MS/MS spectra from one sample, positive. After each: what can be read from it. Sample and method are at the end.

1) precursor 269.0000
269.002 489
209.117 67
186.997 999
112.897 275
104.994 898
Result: Probably not a sample metabolite as such: salt cluster ion, C6H9O6Na4+. Confidence 0.97. Elutes at 0.4 min.

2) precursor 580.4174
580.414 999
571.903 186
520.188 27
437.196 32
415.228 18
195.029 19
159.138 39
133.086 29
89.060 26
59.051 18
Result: Small ions: 89.060 C4H9O2+. Elutes at 0.9 min.

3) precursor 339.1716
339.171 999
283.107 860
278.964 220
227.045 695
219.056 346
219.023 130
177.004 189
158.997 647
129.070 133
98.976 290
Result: Ion formula probably C20H23N2O3+. Elutes at 1.2 min.

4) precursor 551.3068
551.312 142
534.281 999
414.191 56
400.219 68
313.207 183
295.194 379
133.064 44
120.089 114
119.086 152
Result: Small ions: 119.086 C9H11+. Formula candidates: C27H43N4O8+ 0.16; C33H41F2N2O3+ 0.14; C28H47N4O3S2+ 0.10. Elutes at 2.3 min.

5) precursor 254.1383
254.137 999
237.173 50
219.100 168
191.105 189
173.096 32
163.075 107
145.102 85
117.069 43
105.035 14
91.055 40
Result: Small ions: 145.102 C11H13+, 91.055 C7H7+. Commonly read as 91.055 (benzyl or tropylium), though other structures fit. Elutes at 0.4 min.

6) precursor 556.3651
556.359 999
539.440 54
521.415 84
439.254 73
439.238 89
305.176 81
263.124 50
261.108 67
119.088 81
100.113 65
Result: Small ions: 100.113 C6H14N+. Elutes at 1.1 min.

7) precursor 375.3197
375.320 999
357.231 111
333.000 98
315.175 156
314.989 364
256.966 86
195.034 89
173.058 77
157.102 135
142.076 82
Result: Small ions: 157.102 C12H13+. Elutes at 1.7 min.

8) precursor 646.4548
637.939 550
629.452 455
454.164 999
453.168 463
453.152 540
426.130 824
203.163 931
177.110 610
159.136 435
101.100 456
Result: Unknown. Elutes at 0.6 min.

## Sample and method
Source: Homo sapiens
Treatment: aromatase inhibitor therapy
Time: 3 months
Material: serum
Clinical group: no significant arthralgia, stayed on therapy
Method: positive mode
Project: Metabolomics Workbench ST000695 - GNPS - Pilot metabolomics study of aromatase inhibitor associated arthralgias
